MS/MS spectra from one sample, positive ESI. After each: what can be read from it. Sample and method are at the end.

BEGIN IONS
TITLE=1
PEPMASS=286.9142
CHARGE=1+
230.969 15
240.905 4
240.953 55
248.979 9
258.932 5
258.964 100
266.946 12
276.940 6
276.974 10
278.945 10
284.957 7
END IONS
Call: Reads as inorganic or metal-containing ion. Estimated probability 0.65. RT 0.6 min.

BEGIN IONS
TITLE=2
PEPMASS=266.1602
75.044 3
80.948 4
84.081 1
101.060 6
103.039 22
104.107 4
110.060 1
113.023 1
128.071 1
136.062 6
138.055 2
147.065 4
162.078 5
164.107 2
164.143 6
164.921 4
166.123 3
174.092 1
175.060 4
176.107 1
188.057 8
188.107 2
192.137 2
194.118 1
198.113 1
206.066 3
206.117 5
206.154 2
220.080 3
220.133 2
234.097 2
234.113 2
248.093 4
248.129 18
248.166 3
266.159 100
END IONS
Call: Ion formula probably C11H24NO6+. A better scan would help confirm this. RT 0.7 min.

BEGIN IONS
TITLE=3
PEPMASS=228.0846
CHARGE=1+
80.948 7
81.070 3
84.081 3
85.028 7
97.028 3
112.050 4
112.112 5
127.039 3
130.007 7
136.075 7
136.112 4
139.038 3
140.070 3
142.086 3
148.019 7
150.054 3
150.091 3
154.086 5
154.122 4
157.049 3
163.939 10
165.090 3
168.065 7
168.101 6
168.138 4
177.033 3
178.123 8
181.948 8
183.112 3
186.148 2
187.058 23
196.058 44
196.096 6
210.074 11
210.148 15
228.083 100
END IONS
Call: Neutral losses: H2O to 210.074, CH4O to 196.058. Low-mass fragments fit 150.091 C9H12NO+, 142.086 C7H12NO2+, 140.070 C7H10NO2+, 127.039 C6H7O3+, 112.050 C4H6N3O+, 97.028 C5H5O2+, 85.028 C4H5O2+, 84.081 C5H10N+. No confident formula. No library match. RT 0.8 min.

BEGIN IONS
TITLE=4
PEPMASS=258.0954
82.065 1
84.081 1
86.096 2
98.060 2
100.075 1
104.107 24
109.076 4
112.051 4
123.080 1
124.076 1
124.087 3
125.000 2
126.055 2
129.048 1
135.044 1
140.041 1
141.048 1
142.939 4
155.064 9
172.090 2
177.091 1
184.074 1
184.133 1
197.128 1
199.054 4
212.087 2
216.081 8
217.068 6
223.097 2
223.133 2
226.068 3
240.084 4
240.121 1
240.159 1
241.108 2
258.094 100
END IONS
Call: Tentatively Methyl 2-acetamido-2-deoxy-glucopyranoside, COC1OC(CO)C(O)C(O)C1NC(C)=O or a related isomer (C9H17NO6, [M+Na]+). This ion alone may not settle the call. Estimated probability 0.67. RT 0.8 min.
Annotated peaks: 82.065 = C5H8N+ (C4H9NaO6 lost); 84.081 = C5H10N+ (C4H7NaO6 lost); 86.096 = C5H12N+ (C4H5NaO6 lost); 98.060 = C5H8NO+ (C4H9NaO5 lost); 100.075 = C5H10NO+ (C4H7NaO5 lost); 104.107 = C5H14NO+ (C4H3NaO5 lost); 123.080 = C8H11O+ (CH6NNaO5 lost); 124.076 = C7H10NO+ (C2H7NaO5 lost); 126.055 = C6H8NO2+ (C3H9NaO4 lost); 135.044 = C8H7O2+ (CH10NNaO4 lost); 217.068 = C7H14NaO6+ (C2H3N lost); 226.068 = C8H13NNaO5+ (CH4O lost); 240.084 = C9H15NNaO5+ (H2O lost); 258.094 = precursor

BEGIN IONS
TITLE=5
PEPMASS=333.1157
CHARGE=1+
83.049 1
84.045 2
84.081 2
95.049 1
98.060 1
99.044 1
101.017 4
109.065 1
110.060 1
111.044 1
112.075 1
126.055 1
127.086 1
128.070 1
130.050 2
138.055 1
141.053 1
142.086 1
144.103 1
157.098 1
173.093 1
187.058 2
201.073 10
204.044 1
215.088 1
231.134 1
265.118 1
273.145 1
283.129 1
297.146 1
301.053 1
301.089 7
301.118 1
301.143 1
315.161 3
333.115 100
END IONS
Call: Neutral losses: CH4O to 301.089, C5H8O4 to 201.073, C6H10O4 to 187.058. Low-mass fragments fit 157.098 C7H13N2O2+, 142.086 C7H12NO2+, 138.055 C7H8NO2+, 130.050 C5H8NO3+, 128.070 C6H10NO2+, 127.086 C6H11N2O+, 126.055 C6H8NO2+, 112.075 C6H10NO+, 111.044 C6H7O2+, 110.060 C6H8NO+, 109.065 C7H9O+, 99.044 C5H7O2+, 98.060 C5H8NO+, 95.049 C6H7O+, 84.081 C5H10N+, 84.045 C4H6NO+, 83.049 C5H7O+. No confident formula. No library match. RT 0.9 min.

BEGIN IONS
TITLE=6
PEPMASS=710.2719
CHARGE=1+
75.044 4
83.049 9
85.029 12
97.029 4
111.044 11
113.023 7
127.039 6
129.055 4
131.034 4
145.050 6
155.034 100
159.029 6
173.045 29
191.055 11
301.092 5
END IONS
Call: Ion formula probably C26H48NO21+. Estimated probability 0.54. RT 1.0 min.
Annotated peaks: 83.049 = C5H7O+; 85.029 = C4H5O2+; 111.044 = C6H7O2+; 113.023 = C5H5O3+; 127.039 = C6H7O3+; 131.034 = C5H7O4+; 145.050 = C6H9O4+; 155.034 = C7H7O4+; 159.029 = C6H7O5+; 173.045 = C7H9O5+; 191.055 = C7H11O6+; 301.092 = C13H17O8+

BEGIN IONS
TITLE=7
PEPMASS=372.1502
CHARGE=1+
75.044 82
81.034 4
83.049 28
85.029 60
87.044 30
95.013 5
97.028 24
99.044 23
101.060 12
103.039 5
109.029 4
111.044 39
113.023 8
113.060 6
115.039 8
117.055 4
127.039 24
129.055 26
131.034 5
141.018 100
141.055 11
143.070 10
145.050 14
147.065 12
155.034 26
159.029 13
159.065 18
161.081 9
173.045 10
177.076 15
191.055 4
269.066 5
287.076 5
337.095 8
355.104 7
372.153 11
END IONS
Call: Tentatively COC1OC(C(=O)O)C(OC2OC(C)C(O)C(O)C2O)C(O)C1O or a related isomer (C13H22O11, [M+NH4]+). Class: Organooxygen compounds. Estimated probability 0.51. RT 1.0 min.
Annotated peaks: 75.044 = C3H7O2+; 81.034 = C5H5O+; 83.049 = C5H7O+; 85.029 = C4H5O2+; 87.044 = C4H7O2+; 95.013 = C5H3O2+; 97.028 = C5H5O2+; 99.044 = C5H7O2+; 101.060 = C5H9O2+; 103.039 = C4H7O3+; 109.029 = C6H5O2+; 111.044 = C6H7O2+; 113.023 = C5H5O3+; 113.060 = C6H9O2+; 115.039 = C5H7O3+; 117.055 = C5H9O3+; 127.039 = C6H7O3+; 129.055 = C6H9O3+; 131.034 = C5H7O4+; 141.018 = C6H5O4+; 141.055 = C7H9O3+; 143.070 = C7H11O3+; 145.050 = C6H9O4+; 147.065 = C6H11O4+; 155.034 = C7H7O4+; 159.029 = C6H7O5+; 159.065 = C7H11O4+; 161.081 = C7H13O4+; 173.045 = C7H9O5+ (C6H17NO6 lost); 177.076 = C7H13O5+ (C6H13NO6 lost); 191.055 = C7H11O6+ (C6H15NO5 lost); 269.066 = C12H13O7+ (CH13NO4 lost); 287.076 = C12H15O8+ (CH11NO3 lost); 372.153 = precursor

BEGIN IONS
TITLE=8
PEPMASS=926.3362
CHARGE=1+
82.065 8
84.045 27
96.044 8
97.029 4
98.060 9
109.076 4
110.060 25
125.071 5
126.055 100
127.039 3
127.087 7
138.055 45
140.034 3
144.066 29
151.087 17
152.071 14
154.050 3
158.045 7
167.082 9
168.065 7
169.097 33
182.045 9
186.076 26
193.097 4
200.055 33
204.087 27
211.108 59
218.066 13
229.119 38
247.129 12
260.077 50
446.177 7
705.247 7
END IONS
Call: Low-mass fragments fit 169.097 C8H13N2O2+, 168.065 C8H10NO3+, 167.082 C8H11N2O2+, 158.045 C6H8NO4+, 152.071 C8H10NO2+, 151.087 C8H11N2O+, 144.066 C6H10NO3+, 138.055 C7H8NO2+, 127.087 C6H11N2O+, 126.055 C6H8NO2+, 110.060 C6H8NO+, 98.060 C5H8NO+, 96.044 C5H6NO+, 84.045 C4H6NO+, 82.065 C5H8N+. No confident formula. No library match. RT 1.1 min.

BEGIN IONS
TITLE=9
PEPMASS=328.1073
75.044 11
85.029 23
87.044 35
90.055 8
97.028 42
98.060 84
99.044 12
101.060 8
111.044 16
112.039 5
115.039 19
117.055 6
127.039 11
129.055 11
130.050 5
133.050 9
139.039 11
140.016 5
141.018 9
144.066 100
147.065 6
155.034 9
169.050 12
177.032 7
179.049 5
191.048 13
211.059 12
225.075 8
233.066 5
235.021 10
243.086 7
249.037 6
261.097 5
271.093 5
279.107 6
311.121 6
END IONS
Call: Low-mass fragments fit 169.050 C8H9O4+, 155.034 C7H7O4+, 147.065 C6H11O4+, 144.066 C6H10NO3+, 141.018 C6H5O4+, 139.039 C7H7O3+, 133.050 C5H9O4+, 130.050 C5H8NO3+, 129.055 C6H9O3+, 127.039 C6H7O3+, 117.055 C5H9O3+, 115.039 C5H7O3+, 112.039 C5H6NO2+, 111.044 C6H7O2+, 101.060 C5H9O2+, 99.044 C5H7O2+, 98.060 C5H8NO+, 97.028 C5H5O2+, 90.055 C3H8NO2+, 87.044 C4H7O2+, 85.029 C4H5O2+, 75.044 C3H7O2+. No confident formula. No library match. RT 1.2 min.

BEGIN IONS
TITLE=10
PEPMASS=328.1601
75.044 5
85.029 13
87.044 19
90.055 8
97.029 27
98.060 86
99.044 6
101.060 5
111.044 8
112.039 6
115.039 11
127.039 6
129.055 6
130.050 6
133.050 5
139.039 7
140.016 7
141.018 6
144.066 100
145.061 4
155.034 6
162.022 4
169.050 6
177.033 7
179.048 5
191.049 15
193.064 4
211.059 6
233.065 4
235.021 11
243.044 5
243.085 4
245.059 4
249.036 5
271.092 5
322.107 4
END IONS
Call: Composition C12H26NO9+; not identified further. Class: Organooxygen compounds. A better scan would help confirm this. Estimated probability 0.97. RT 1.3 min.
Annotated peaks: 75.044 = C3H7O2+; 85.029 = C4H5O2+; 87.044 = C4H7O2+; 97.029 = C5H5O2+; 99.044 = C5H7O2+; 101.060 = C5H9O2+; 111.044 = C6H7O2+; 115.039 = C5H7O3+; 127.039 = C6H7O3+; 129.055 = C6H9O3+ (C6H17NO6 lost); 133.050 = C5H9O4+ (C7H17NO5 lost); 139.039 = C7H7O3+ (C5H19NO6 lost); 141.018 = C6H5O4+ (C6H21NO5 lost); 155.034 = C7H7O4+ (C5H19NO5 lost); 169.050 = C8H9O4+ (C4H17NO5 lost)

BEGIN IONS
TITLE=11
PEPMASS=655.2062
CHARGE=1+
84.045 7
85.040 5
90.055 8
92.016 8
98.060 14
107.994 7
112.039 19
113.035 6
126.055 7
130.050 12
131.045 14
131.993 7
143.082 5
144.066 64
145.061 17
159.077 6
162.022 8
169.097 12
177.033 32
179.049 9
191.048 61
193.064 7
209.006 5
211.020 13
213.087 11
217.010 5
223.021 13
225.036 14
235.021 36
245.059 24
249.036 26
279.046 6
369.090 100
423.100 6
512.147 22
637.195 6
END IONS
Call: Low-mass fragments fit 169.097 C8H13N2O2+, 145.061 C5H9N2O3+, 144.066 C6H10NO3+, 130.050 C5H8NO3+, 126.055 C6H8NO2+, 113.035 C4H5N2O2+, 112.039 C5H6NO2+, 98.060 C5H8NO+, 90.055 C3H8NO2+, 85.040 C3H5N2O+, 84.045 C4H6NO+. Tentative formulas, best first: C31H35N4O10S+ 0.14. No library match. RT 1.3 min.

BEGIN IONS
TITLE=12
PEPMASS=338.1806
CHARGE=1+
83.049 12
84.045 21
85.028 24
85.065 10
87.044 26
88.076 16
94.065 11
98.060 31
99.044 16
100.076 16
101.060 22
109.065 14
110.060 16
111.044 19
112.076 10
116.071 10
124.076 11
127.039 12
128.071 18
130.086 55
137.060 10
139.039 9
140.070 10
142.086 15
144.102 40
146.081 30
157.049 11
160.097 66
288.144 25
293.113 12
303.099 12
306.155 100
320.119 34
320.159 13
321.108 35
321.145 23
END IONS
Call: Ion C14H28NO8+, likely [M+H]+ of C14H27NO8; structure open. Estimated probability 0.83. RT 1.5 min.
Annotated peaks: 83.049 = C5H7O+; 84.045 = C4H6NO+; 85.028 = C4H5O2+; 85.065 = C5H9O+; 87.044 = C4H7O2+; 88.076 = C4H10NO+; 94.065 = C6H8N+; 98.060 = C5H8NO+; 99.044 = C5H7O2+; 100.076 = C5H10NO+; 101.060 = C5H9O2+; 109.065 = C7H9O+; 110.060 = C6H8NO+; 111.044 = C6H7O2+; 112.076 = C6H10NO+; 116.071 = C5H10NO2+; 124.076 = C7H10NO+; 127.039 = C6H7O3+; 128.071 = C6H10NO2+; 130.086 = C6H12NO2+; 137.060 = C8H9O2+; 139.039 = C7H7O3+ (C7H21NO5 lost); 140.070 = C7H10NO2+ (C7H18O6 lost); 142.086 = C7H12NO2+ (C7H16O6 lost); 144.102 = C7H14NO2+ (C7H14O6 lost); 146.081 = C6H12NO3+ (C8H16O5 lost); 157.049 = C7H9O4+ (C7H19NO4 lost); 160.097 = C7H14NO3+ (C7H14O5 lost); 288.144 = C13H22NO6+ (CH6O2 lost); 306.155 = C13H24NO7+ (CH4O lost)

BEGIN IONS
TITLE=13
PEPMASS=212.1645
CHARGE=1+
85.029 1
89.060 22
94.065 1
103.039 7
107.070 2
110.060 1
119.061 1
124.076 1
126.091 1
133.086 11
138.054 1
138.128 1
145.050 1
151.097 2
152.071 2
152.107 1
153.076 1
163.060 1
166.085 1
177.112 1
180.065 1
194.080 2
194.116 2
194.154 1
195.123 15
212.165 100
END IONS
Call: Ion formula probably C12H22NO2+. RT 1.6 min.

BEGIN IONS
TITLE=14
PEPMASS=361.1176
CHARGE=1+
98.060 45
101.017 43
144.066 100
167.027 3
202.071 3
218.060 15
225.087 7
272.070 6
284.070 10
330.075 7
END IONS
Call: Ion C13H21N4O6S+, likely [M+H]+ of C13H20N4O6S; structure open. Class: Carboxylic acids and derivatives. Estimated probability 0.86. RT 1.6 min.
Annotated peaks: 98.060 = C5H8NO+; 101.017 = C3H5N2S+; 144.066 = C6H10NO3+; 218.060 = C7H12N3O3S+ (C6H9NO3 lost); 225.087 = C10H13N2O4+ (C3H8N2O2S lost); 272.070 = C10H14N3O4S+ (C3H7NO2 lost); 284.070 = C11H14N3O4S+ (C2H7NO2 lost); 330.075 = C12H16N3O6S+ (CH5N lost)

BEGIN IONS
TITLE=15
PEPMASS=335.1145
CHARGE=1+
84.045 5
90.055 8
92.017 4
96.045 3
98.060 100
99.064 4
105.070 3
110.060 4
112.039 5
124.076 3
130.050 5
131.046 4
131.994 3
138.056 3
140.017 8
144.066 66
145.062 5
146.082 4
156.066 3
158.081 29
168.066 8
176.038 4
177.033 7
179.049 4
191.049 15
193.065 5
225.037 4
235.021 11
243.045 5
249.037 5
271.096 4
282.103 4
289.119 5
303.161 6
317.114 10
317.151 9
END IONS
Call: Low-mass fragments fit 168.066 C8H10NO3+, 144.066 C6H10NO3+, 112.039 C5H6NO2+, 98.060 C5H8NO+, 90.055 C3H8NO2+, 84.045 C4H6NO+. No confident formula. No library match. RT 1.8 min.

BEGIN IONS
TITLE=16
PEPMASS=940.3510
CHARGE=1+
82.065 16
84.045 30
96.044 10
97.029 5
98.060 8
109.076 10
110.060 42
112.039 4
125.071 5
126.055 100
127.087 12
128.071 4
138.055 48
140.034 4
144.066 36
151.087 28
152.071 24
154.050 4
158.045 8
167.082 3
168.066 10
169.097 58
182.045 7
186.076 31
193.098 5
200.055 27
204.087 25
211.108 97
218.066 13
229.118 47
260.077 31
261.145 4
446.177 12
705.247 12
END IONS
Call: Low-mass fragments fit 169.097 C8H13N2O2+, 168.066 C8H10NO3+, 158.045 C6H8NO4+, 152.071 C8H10NO2+, 151.087 C8H11N2O+, 144.066 C6H10NO3+, 138.055 C7H8NO2+, 127.087 C6H11N2O+, 126.055 C6H8NO2+, 110.060 C6H8NO+, 109.076 C6H9N2+, 98.060 C5H8NO+, 96.044 C5H6NO+, 84.045 C4H6NO+, 82.065 C5H8N+. No confident formula. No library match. RT 2.2 min.

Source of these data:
Source given for the study: environmental samples
Mass spectrometer: Q Exactive
Study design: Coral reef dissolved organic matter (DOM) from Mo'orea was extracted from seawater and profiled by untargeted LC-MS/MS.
Setting: coral reef, Mo'orea
Method: Q Exactive LC-MS/MS, PPL extract
Material: seawater DOM (PPL extract)
Study: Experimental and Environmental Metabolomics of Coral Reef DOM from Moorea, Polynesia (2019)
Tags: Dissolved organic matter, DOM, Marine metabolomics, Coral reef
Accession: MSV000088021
